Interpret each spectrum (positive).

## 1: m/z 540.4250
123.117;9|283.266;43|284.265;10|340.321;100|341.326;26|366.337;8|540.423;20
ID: Ion C31H58NO6+, likely [M+H]+ of C31H57NO6; structure open. Class: Fatty Acyls. RT 412 s.
Annotated peaks: 123.117 = C9H15+; 340.321 = C21H42NO2+; 366.337 = C23H44NO2+ loss of C8H14O4; 540.423 = precursor
Possible structures for C31H57NO6 [M+H]+ (probability): CCCCCCCCCCCCCCCC(=O)OCCN1C(C)(C)CC(OC(=O)CCC(=O)O)CC1(C)C (in silico) 0.23; none of these 0.77

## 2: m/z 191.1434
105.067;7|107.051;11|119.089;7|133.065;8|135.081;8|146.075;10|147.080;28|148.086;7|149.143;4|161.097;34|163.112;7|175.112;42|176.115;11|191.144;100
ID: Best ion formula, uncertain: C13H19O+. A better scan would help confirm this. RT 412 s.
Annotated peaks: 133.065 = C9H9O+ loss of C4H10; 135.081 = C9H11O+ loss of C4H8; 147.080 = C10H11O+ loss of C3H8; 161.097 = C11H13O+ loss of C2H6; 163.112 = C11H15O+ loss of C2H4; 175.112 = C12H15O+ loss of CH4; 191.144 = precursor

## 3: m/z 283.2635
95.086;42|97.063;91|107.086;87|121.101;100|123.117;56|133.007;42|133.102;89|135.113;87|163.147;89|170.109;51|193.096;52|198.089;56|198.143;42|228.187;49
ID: Best ion formula, uncertain: C18H35O2+. Much of the strong signal is not assigned to this ion. RT 402 s.

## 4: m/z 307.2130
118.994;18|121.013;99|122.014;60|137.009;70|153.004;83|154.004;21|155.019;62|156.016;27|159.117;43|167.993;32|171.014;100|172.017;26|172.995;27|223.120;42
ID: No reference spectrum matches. Formula: undetermined. Low-mass fragments fit 159.117 C12H15+. RT 402 s.

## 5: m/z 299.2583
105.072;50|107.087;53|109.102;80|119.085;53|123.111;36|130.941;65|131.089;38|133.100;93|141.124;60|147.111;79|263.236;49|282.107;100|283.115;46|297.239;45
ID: Best ion formula, uncertain: C18H35O3+. Much of the strong signal is not assigned to this ion. RT 410 s.

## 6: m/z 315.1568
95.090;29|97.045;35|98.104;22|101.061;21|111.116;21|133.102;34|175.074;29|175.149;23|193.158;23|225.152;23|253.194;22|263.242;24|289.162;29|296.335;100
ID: Best ion formula, uncertain: C19H23O4+. The call may need more than this one scan. RT 407 s.

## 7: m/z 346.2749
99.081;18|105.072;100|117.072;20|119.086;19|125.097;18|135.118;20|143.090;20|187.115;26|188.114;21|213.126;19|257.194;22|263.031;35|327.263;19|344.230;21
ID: Best ion formula, uncertain: C22H36NO2+. A better scan would help confirm this. Much of the strong signal is not assigned to this ion. RT 404 s.

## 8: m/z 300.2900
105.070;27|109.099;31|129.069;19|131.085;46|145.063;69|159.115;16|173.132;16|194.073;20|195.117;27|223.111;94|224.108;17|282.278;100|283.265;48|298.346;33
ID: Ion formula C18H38NO2+; adduct and structure open. Much of the strong signal is not assigned to this ion. RT 414 s.

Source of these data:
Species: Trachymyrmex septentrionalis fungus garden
Acquired on: maXis
Material: fungus garden
Extract: dichloromethane-methanol 2:1
Latitude and longitude as deposited: 33.01 N, 81.90 W
Method: reverse phase C18, ESI positive, maXis Q-TOF
Project: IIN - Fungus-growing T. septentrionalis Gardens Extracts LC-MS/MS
